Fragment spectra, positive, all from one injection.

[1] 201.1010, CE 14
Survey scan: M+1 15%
strong (>30%): 102.0910 132.0798 [C9H10N+] 159.0899 [C10H11N2+]
medium (5-30%): 133.0838 160.0919
weak (<5%): 103.0925 142.0645 [C10H8N+] 158.0833
Interpretation: Ion formula C12H13N2O+; adduct and structure open. (p = 0.96). Retention time: 3.7 min.

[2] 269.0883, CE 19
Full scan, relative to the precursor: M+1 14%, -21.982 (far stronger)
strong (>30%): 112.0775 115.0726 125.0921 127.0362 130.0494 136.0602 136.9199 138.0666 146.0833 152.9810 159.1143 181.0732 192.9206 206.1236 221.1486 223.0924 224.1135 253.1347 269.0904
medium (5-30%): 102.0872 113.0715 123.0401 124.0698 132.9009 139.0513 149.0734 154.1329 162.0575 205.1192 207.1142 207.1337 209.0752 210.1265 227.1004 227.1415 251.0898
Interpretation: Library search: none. No formula scored well. By mass alone: 136.0602 C5H6N5+. Retention time: 3.8 min.

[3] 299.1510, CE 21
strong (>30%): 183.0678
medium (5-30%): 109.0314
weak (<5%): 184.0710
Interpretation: Reads as metal adduct ion. (p = 0.58). Retention time: 3.9 min.

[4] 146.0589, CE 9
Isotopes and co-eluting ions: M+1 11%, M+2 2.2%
strong (>30%): 118.0641 [C8H8N+] 146.0588 [C9H8NO+ (precursor)]
medium (5-30%): 103.0533 [C8H7+] 117.0552 129.0703
weak (<5%): 114.9718 116.0497 119.0855 121.0277 129.0452 130.0797
Interpretation: Ion formula C9H8NO+; adduct and structure open. A better scan would help confirm this. (p = 0.96). Retention time: 4.0 min.

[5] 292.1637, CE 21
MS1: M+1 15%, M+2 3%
strong (>30%): 160.1322 [C8H18NO2+] 188.0686 [C11H10NO2+]
medium (5-30%): 102.0908 [C5H12NO+] 130.0654 142.1217 [C8H16NO+] 146.0578 159.0909 [C10H11N2+] 161.1352 201.1004 [C12H13N2O+]
weak (<5%): 160.0923
Interpretation: Tentative composition C15H22N3O3+. (p = 0.81). Retention time: 4.1 min.
Possible structures for C15H18N2O3 [M+NH4]+ (probability): 3-(1H-indol-3-yl)-2-(2-methylpropanamido)propanoic acid, CC(C)C(=O)NC(Cc1c[nH]c2ccccc12)C(=O)O 0.07; ethyl (2S)-2-acetamido-3-(1H-indol-3-yl)propanoate, CCOC(=O)C(Cc1c[nH]c2ccccc12)NC(C)=O 0.04; C4:0 N-Acyl Tryptophan, CCCC(=O)NC(Cc1c[nH]c2ccccc12)C(=O)O (in silico) 0.03; something else 0.86

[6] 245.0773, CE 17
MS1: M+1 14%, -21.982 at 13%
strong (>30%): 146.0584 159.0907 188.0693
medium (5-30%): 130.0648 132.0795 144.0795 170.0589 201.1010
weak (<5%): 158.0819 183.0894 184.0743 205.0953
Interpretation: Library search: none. No formula scored well. Retention time: 4.2 min.

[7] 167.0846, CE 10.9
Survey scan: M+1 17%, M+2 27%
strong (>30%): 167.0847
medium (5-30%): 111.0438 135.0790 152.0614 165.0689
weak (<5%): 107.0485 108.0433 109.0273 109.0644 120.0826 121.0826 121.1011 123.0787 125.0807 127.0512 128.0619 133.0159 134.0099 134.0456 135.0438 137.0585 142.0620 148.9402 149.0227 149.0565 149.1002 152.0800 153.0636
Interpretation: Ion formula C13H11+; adduct and structure open. Retention time: 4.4 min.

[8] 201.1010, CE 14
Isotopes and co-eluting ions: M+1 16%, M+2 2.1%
strong (>30%): 132.0790 [C9H10N+] 159.0902 [C10H11N2+]
medium (5-30%): 102.0923 142.0637 [C10H8N+] 160.0742 [C10H10NO+] 160.0932 201.1002 [C12H13N2O+ (precursor)]
weak (<5%): 184.0755
Interpretation: Ion formula C12H13N2O+; adduct and structure open. A better scan would help confirm this. (p = 0.94). Retention time: 4.4 min.

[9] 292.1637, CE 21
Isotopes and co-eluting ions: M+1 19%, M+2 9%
strong (>30%): 146.0593 [C9H8NO+] 159.0908 [C10H11N2+] 160.1332 164.1055 [C10H14NO+] 188.0692 [C11H10NO2+] 201.0996 [C12H13N2O+]
medium (5-30%): 102.0904 [C5H12NO+] 119.0868 123.0401 130.0655 132.0779 135.0816 142.1209 [C8H16NO+] 143.0418 146.0951 [C10H12N+] 153.0855 157.0991 [C12H13+] 159.1153 [C12H15+] 160.0961 170.0589 171.1113 [C8H15N2O2+] 174.0339 183.0898 [C12H11N2+] 187.0835 195.0948 196.0926 197.0945 197.1282 205.0940 206.1122 229.0953 [C13H13N2O2+] 233.0695 247.1089 255.1710
weak (<5%): 137.0248 160.0785
Interpretation: Ion C15H22N3O3+, likely [M+NH4]+ of C15H18N2O3; structure open. (p = 0.84). Retention time: 4.7 min.
Possible structures for C15H18N2O3 [M+NH4]+ (probability): 3-(1H-indol-3-yl)-2-(2-methylpropanamido)propanoic acid, CC(C)C(=O)NC(Cc1c[nH]c2ccccc12)C(=O)O 0.20; C4:0 N-Acyl Tryptophan, CCCC(=O)NC(Cc1c[nH]c2ccccc12)C(=O)O (in silico) 0.13; ethyl (2S)-2-acetamido-3-(1H-indol-3-yl)propanoate, CCOC(=O)C(Cc1c[nH]c2ccccc12)NC(C)=O 0.11; something else 0.56

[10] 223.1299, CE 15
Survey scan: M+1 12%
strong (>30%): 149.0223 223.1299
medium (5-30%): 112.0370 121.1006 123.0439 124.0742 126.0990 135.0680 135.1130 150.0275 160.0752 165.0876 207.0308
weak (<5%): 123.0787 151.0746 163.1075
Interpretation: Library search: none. No formula scored well. Retention time: 4.7 min.

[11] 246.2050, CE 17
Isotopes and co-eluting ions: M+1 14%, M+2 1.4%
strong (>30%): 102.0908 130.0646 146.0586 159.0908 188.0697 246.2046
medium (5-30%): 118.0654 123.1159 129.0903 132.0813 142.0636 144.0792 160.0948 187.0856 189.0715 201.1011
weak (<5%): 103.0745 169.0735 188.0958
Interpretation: Ion formula C13H28NO3+; adduct and structure open. A better scan would help confirm this. Retention time: 4.9 min.

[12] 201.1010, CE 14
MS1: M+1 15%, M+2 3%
strong (>30%): 132.0795 [C9H10N+] 159.0903 [C10H11N2+]
medium (5-30%): 102.0911 113.0940 130.0669 142.0648 [C10H8N+] 160.0937 184.0759 201.1009 [C12H13N2O+ (precursor)]
weak (<5%): 158.0827
Interpretation: Tentative composition C12H13N2O+. The call may need more than this one scan. (p = 0.83). Retention time: 5.0 min.

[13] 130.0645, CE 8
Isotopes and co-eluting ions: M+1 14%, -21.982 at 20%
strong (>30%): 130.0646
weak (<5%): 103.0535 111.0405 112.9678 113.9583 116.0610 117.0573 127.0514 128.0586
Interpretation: Tentative composition C9H8N+. May be an in-source fragment. Retention time: 5.0 min.

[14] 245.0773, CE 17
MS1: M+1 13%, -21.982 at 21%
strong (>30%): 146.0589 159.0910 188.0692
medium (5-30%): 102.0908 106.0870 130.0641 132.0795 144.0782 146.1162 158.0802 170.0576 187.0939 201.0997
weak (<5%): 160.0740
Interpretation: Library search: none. No formula scored well. By mass alone: 158.0802 C7H12NO3+, 102.0908 C5H12NO+. Retention time: 5.1 min.

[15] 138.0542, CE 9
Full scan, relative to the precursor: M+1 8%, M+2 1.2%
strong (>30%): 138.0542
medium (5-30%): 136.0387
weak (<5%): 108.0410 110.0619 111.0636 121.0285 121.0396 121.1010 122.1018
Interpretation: Ion formula C7H8NO2+; adduct and structure open. May be an in-source fragment. Retention time: 5.2 min.

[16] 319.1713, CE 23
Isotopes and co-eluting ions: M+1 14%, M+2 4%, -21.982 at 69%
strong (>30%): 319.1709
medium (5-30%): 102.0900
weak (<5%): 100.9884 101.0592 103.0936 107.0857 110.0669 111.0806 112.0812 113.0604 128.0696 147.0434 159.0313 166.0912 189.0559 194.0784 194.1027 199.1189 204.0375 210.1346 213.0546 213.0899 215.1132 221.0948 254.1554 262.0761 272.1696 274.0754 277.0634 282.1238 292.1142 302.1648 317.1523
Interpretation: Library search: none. No formula scored well. By mass alone: 128.0696 C6H10NO2+, 101.0592 C5H9O2+. Retention time: 5.3 min.

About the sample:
Species: Homo sapiens
Acquired on: Agilent 6550 QTOF
Sample metadata: method: RPLC positive mode; material: follicular fluid; sample source: Follicular fluid; fertility status: Control
Dataset: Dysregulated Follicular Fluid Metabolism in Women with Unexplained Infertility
